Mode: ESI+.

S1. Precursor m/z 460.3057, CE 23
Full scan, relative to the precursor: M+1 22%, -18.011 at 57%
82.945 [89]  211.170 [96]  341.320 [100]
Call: Assigned ions: 341.320 C25H41+, 211.170 C13H23O2+. Ion formula probably C27H42NO5+. Estimated probability 0.51. RT = 17.2 min

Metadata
Source: Homo sapiens
MS platform: Thermo Orbitrap Exploris 240
Preparation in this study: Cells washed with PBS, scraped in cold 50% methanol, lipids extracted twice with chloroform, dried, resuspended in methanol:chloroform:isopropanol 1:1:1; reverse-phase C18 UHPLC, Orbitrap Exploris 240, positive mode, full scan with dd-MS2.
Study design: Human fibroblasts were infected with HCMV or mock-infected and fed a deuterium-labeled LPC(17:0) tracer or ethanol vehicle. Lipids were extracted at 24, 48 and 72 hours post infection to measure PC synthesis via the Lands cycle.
Run details: treatment: mock infection; strain: HFF-hTERT fibroblasts; time: 48 hours post infection; material: cultured fibroblast cells
Dataset: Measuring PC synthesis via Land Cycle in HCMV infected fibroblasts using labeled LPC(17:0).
